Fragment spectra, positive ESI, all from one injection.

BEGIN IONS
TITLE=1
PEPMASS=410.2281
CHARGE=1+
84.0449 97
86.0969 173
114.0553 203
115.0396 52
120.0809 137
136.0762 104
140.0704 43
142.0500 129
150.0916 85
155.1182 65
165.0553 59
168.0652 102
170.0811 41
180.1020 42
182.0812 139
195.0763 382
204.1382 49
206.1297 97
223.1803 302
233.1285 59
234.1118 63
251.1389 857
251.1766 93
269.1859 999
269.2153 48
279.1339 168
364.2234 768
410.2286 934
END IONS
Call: Ion formula probably C20H32N3O6+. This ion alone may not settle the call. Retention time: 5.4 min.
Peaks: m/z 84.0449 C4H6NO+; m/z 86.0969 C5H12N+; m/z 114.0553 C5H8NO2+; m/z 115.0396 C5H7O3+; m/z 120.0809 C8H10N+; m/z 136.0762 C8H10NO+; m/z 140.0704 C7H10NO2+; m/z 142.0500 C6H8NO3+; m/z 150.0916 C9H12NO+; m/z 155.1182 C8H15N2O+; m/z 165.0553 C9H9O3+; m/z 168.0652 C8H10NO3+; m/z 170.0811 C8H12NO3+; m/z 180.1020 C10H14NO2+; m/z 182.0812 C9H12NO3+; m/z 195.0763 C9H11N2O3+; m/z 204.1382 C13H18NO+; m/z 206.1297 C11H16N3O+; m/z 223.1803 C13H23N2O+; m/z 233.1285 C13H17N2O2+; m/z 234.1118 C13H16NO3+; m/z 251.1389 C13H19N2O3+; m/z 251.1766 C14H23N2O2+; m/z 269.1859 C14H25N2O3+; m/z 279.1339 C14H19N2O4+; m/z 364.2234 C19H30N3O4+ (loss of CH2O2); m/z 410.2286 C20H32N3O6+ (precursor)

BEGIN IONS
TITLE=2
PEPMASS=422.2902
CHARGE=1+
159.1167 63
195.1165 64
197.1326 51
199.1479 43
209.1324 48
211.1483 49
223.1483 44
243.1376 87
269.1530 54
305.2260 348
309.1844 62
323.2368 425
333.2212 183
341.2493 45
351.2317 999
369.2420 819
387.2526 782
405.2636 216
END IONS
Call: [M+NH4]+ of C24H36O5; a weak lead is 3a-7,12-diketo-cholanic-acid, CC(CCC(=O)O)C1CCC2C3C(=O)CC4CC(O)CCC4(C)C3CC(=O)C12C or something close to it. Retention time: 5.4 min.
Possible structures for C24H36O5 [M+NH4]+ (probability): 3a-7,12-diketo-cholanic-acid, CC(CCC(=O)O)C1CCC2C3C(=O)CC4CC(O)CCC4(C)C3CC(=O)C12C: 0.46; other: 0.54
Peaks: m/z 159.1167 C12H15+; m/z 195.1165 C15H15+; m/z 197.1326 C15H17+; m/z 199.1479 C15H19+; m/z 209.1324 C16H17+; m/z 211.1483 C16H19+; m/z 223.1483 C17H19+; m/z 305.2260 C23H29+; m/z 309.1844 C21H25O2+; m/z 323.2368 C23H31O+ (loss of CH9NO4); m/z 333.2212 C24H29O+ (loss of H11NO4); m/z 341.2493 C23H33O2+ (loss of CH7NO3); m/z 351.2317 C24H31O2+ (loss of H9NO3); m/z 369.2420 C24H33O3+ (loss of 2 H2O + NH3); m/z 387.2526 C24H35O4+ (loss of H2O + NH3); m/z 405.2636 C24H37O5+ (loss of NH3)

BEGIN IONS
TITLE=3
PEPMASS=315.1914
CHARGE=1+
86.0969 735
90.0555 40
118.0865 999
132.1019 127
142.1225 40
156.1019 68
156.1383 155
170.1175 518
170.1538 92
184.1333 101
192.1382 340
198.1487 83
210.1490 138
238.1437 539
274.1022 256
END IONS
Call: Ion C15H27N2O5+, likely [M+H]+ of C15H26N2O5; structure open. A better scan would help confirm this. Retention time: 5.4 min.
Peaks: m/z 86.0969 C5H12N+; m/z 90.0555 C3H8NO2+; m/z 118.0865 C5H12NO2+; m/z 132.1019 C6H14NO2+; m/z 142.1225 C8H16NO+; m/z 156.1019 C8H14NO2+; m/z 156.1383 C9H18NO+; m/z 170.1175 C9H16NO2+; m/z 170.1538 C10H20NO+; m/z 184.1333 C10H18NO2+; m/z 192.1382 C12H18NO+; m/z 198.1487 C11H20NO2+; m/z 210.1490 C12H20NO2+; m/z 238.1437 C13H20NO3+ (loss of C2H7NO2)

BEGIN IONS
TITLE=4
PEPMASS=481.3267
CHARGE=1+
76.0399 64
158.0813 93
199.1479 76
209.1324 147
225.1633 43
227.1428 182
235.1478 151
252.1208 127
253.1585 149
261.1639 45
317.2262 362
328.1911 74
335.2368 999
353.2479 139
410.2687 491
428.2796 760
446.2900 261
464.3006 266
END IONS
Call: Tentatively 7-oxo-glycodeoxycholate, CC(CCC(=O)NCC(=O)O)C1CCC2C3C(=O)CC4CC(O)CCC4(C)C3CC(O)C12C (C26H41NO6, [M+NH4]+). Class: Steroids and steroid derivatives. Retention time: 5.4 min.
Possible structures for C26H41NO6 [M+NH4]+ (probability): 7-oxo-glycodeoxycholate, CC(CCC(=O)NCC(=O)O)C1CCC2C3C(=O)CC4CC(O)CCC4(C)C3CC(O)C12C: 0.60; other: 0.40
Peaks: m/z 76.0399 C2H6NO2+; m/z 158.0813 C7H12NO3+; m/z 199.1479 C15H19+; m/z 209.1324 C16H17+; m/z 225.1633 C17H21+; m/z 227.1428 C16H19O+; m/z 235.1478 C18H19+; m/z 253.1585 C18H21O+; m/z 261.1639 C20H21+; m/z 317.2262 C24H29+; m/z 335.2368 C24H31O+; m/z 353.2479 C24H33O2+; m/z 410.2687 C26H36NO3+ (loss of H9NO3); m/z 428.2796 C26H38NO4+ (loss of 2 H2O + NH3); m/z 446.2900 C26H40NO5+ (loss of H2O + NH3); m/z 464.3006 C26H42NO6+ (loss of NH3)

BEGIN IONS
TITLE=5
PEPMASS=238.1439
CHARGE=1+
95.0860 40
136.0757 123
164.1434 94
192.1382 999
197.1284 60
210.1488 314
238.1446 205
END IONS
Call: Ion formula probably C13H20NO3+. This spectrum alone may not be enough to confirm it. Retention time: 5.4 min.
Peaks: m/z 95.0860 C7H11+; m/z 136.0757 C8H10NO+; m/z 164.1434 C11H18N+ (loss of C2H2O3); m/z 192.1382 C12H18NO+ (loss of CH2O2); m/z 210.1488 C12H20NO2+ (loss of CO); m/z 238.1446 C13H20NO3+ (precursor)

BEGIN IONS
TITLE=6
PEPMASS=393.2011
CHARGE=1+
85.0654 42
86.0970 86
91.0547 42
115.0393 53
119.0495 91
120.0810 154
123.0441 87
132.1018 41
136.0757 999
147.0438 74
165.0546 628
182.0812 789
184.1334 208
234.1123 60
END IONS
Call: Ion C20H29N2O6+, likely [M+H]+ of C20H28N2O6; structure open. Class: Carboxylic acids and derivatives. Retention time: 5.4 min.
Peaks: m/z 85.0654 C5H9O+; m/z 86.0970 C5H12N+; m/z 91.0547 C7H7+; m/z 115.0393 C5H7O3+; m/z 119.0495 C8H7O+; m/z 120.0810 C8H10N+; m/z 123.0441 C7H7O2+; m/z 132.1018 C6H14NO2+; m/z 136.0757 C8H10NO+; m/z 147.0438 C9H7O2+; m/z 165.0546 C9H9O3+; m/z 182.0812 C9H12NO3+; m/z 184.1334 C10H18NO2+; m/z 234.1123 C13H16NO3+

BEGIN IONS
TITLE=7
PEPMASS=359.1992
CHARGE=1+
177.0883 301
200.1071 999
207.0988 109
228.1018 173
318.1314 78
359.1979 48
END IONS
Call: Ion formula probably C20H27N2O4+. Retention time: 5.4 min.
Peaks: m/z 200.1071 C13H14NO+; m/z 228.1018 C14H14NO2+; m/z 359.1979 C20H27N2O4+ (precursor)

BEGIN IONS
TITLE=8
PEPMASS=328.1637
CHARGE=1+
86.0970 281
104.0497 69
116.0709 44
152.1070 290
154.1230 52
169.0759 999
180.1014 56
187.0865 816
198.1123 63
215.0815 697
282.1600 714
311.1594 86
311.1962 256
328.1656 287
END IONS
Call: Ion C18H22N3O3+, likely [M+H]+ of C18H21N3O3; structure open. Retention time: 5.5 min.
Peaks: m/z 86.0970 C5H12N+; m/z 104.0497 C7H6N+; m/z 116.0709 C5H10NO2+; m/z 152.1070 C9H14NO+; m/z 154.1230 C9H16NO+; m/z 169.0759 C11H9N2+; m/z 180.1014 C10H14NO2+; m/z 187.0865 C11H11N2O+; m/z 198.1123 C10H16NO3+; m/z 215.0815 C12H11N2O2+; m/z 282.1600 C17H20N3O+ (loss of CH2O2); m/z 328.1656 C18H22N3O3+ (precursor)

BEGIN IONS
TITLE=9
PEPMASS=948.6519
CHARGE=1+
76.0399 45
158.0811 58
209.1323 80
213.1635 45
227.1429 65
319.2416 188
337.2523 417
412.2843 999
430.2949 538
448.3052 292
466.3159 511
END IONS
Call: Tentatively glycocholic acid, CC(CCC(=O)NCC(=O)O)C1CCC2C3C(O)CC4CC(O)CCC4(C)C3CC(O)C12C (C26H43NO6, [2M+NH4]+). This ion alone may not settle the call. Retention time: 5.5 min.
Peaks: m/z 76.0399 C2H6NO2+; m/z 158.0811 C7H12NO3+; m/z 209.1323 C16H17+; m/z 213.1635 C16H21+; m/z 227.1429 C16H19O+; m/z 319.2416 C24H31+; m/z 337.2523 C24H33O+; m/z 412.2843 C26H38NO3+; m/z 430.2949 C26H40NO4+; m/z 448.3052 C26H42NO5+; m/z 466.3159 C26H44NO6+

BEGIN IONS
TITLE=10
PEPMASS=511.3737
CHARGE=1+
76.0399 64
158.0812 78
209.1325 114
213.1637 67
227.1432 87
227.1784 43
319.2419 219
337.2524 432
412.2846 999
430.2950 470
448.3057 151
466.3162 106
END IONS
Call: Ion C28H51N2O6+, likely [M+NH4]+ of C28H47NO6; structure open. Class: Steroids and steroid derivatives. Retention time: 5.5 min.
Possible structures for C28H47NO6 [M+NH4]+ (probability): CCOC(=O)CNC(=O)CCC(C)C1CCC2C3C(O)CC4CC(O)CCC4(C)C3CC(O)C12C: 0.30; other: 0.70
Peaks: m/z 76.0399 C2H6NO2+; m/z 158.0812 C7H12NO3+; m/z 209.1325 C16H17+; m/z 213.1637 C16H21+; m/z 227.1432 C16H19O+; m/z 227.1784 C17H23+; m/z 412.2846 C26H38NO3+ (loss of C2H13NO3); m/z 430.2950 C26H40NO4+ (loss of C2H11NO2); m/z 448.3057 C26H42NO5+ (loss of C2H9NO); m/z 466.3162 C26H44NO6+ (loss of C2H7N)

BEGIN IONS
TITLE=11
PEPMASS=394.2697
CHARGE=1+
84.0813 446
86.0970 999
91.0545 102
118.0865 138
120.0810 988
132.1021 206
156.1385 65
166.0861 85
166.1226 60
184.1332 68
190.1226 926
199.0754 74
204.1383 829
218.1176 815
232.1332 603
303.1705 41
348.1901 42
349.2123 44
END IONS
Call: Ranked ion formulas (unconfirmed): C21H36N3O4+, score 0.61. If right, neutral C21H35N3O4, [M+H]+. Assuming C21H36N3O4+: peaks explained: 349.2123 C19H29N2O4+, 232.1332 C14H18NO2+, 218.1176 C13H16NO2+, 204.1383 C13H18NO+, 199.0754 C13H11O2+, 190.1226 C12H16NO+, 184.1332 C10H18NO2+, 166.1226 C10H16NO+, 166.0861 C9H12NO2+, 156.1385 C9H18NO+, 132.1021 C6H14NO2+, 120.0810 C8H10N+, 118.0865 C5H12NO2+, 91.0545 C7H7+, 86.0970 C5H12N+, 84.0813 C5H10N+. Retention time: 5.5 min.

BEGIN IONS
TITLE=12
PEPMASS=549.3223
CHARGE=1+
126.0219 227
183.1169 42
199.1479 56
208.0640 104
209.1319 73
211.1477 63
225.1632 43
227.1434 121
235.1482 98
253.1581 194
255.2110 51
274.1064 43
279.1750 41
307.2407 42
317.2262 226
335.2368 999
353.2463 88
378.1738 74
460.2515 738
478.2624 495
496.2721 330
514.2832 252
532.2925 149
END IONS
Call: Precursor loses H2O + NH3 to 514.2832. Ranked ion formulas (unconfirmed): C35H41N4O2+, score 0.45; C26H49N2O8S+, score 0.22. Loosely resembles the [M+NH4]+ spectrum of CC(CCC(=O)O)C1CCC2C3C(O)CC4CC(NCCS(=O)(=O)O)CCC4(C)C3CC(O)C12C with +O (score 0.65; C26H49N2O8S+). Retention time: 5.6 min.

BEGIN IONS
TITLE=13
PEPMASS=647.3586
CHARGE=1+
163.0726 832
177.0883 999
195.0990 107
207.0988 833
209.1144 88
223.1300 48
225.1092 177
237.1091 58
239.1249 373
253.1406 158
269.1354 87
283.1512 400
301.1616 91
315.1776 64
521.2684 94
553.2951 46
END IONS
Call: Ion formula probably C24H47N12O9+. Retention time: 5.6 min.
Possible structures for C24H46N12O9 [M+H]+ (probability): COCN(COC)c1nc(NCOCNc2nc(N(COC)COC)nc(N(COC)COC)n2)nc(N(COC)COC)n1: 0.33; other: 0.67
Peaks: m/z 163.0726 C6H7N6+; m/z 177.0883 C7H9N6+; m/z 195.0990 C7H11N6O+; m/z 207.0988 C8H11N6O+; m/z 521.2684 C19H37N8O9+; m/z 553.2951 C21H37N12O6+ (loss of C3H10O3)

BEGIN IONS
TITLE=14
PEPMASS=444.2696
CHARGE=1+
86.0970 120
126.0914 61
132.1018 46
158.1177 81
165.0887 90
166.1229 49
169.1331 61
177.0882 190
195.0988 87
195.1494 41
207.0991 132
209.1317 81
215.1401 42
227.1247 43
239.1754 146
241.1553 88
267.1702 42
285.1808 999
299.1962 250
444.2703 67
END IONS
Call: Ion C21H38N3O7+, likely [M+H]+ of C21H37N3O7; structure open. Retention time: 5.6 min.
Peaks: m/z 86.0970 C5H12N+; m/z 126.0914 C7H12NO+; m/z 132.1018 C6H14NO2+; m/z 158.1177 C8H16NO2+; m/z 166.1229 C10H16NO+; m/z 169.1331 C9H17N2O+; m/z 195.1494 C11H19N2O+; m/z 207.0991 C10H13N3O2+•; m/z 209.1317 C16H17+; m/z 215.1401 C10H19N2O3+; m/z 227.1247 C7H19N2O6+; m/z 239.1754 C13H23N2O2+; m/z 241.1553 C12H21N2O3+; m/z 267.1702 C14H23N2O3+; m/z 285.1808 C14H25N2O4+; m/z 299.1962 C15H27N2O4+; m/z 444.2703 C21H38N3O7+ (precursor)

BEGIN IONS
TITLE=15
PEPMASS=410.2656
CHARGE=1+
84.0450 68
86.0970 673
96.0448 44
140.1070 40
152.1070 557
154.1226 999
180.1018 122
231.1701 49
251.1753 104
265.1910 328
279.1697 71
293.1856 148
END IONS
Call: Ion formula probably C21H36N3O5+. This ion alone may not settle the call. Retention time: 5.6 min.
Peaks: m/z 84.0450 C4H6NO+; m/z 86.0970 C5H12N+; m/z 96.0448 C5H6NO+; m/z 140.1070 C8H14NO+; m/z 152.1070 C9H14NO+; m/z 154.1226 C9H16NO+; m/z 180.1018 C10H14NO2+; m/z 231.1701 C11H23N2O3+; m/z 251.1753 C14H23N2O2+; m/z 265.1910 C15H25N2O2+; m/z 279.1697 C15H23N2O3+; m/z 293.1856 C16H25N2O3+

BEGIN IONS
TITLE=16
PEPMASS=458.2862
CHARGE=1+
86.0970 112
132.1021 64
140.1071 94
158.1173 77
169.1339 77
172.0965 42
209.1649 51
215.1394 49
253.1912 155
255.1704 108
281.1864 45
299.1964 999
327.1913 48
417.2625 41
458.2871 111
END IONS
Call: Ion C22H40N3O7+, likely [M+H]+ of C22H39N3O7; structure open. Class: Carboxylic acids and derivatives. Retention time: 5.6 min.
Peaks: m/z 86.0970 C5H12N+; m/z 132.1021 C6H14NO2+; m/z 140.1071 C8H14NO+; m/z 158.1173 C8H16NO2+; m/z 169.1339 C9H17N2O+; m/z 172.0965 C8H14NO3+; m/z 209.1649 C12H21N2O+; m/z 215.1394 C10H19N2O3+; m/z 253.1912 C14H25N2O2+; m/z 255.1704 C13H23N2O3+; m/z 281.1864 C15H25N2O3+; m/z 299.1964 C15H27N2O4+; m/z 327.1913 C16H27N2O5+; m/z 458.2871 C22H40N3O7+ (precursor)

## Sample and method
Species: Alteromonas
Acquired on: Q Exactive
Run details: medium: iron-free medium; method: native ESI with post-column iron addition; genotype: wild type; extract: PPL SPE, acidified to pH 2
Project: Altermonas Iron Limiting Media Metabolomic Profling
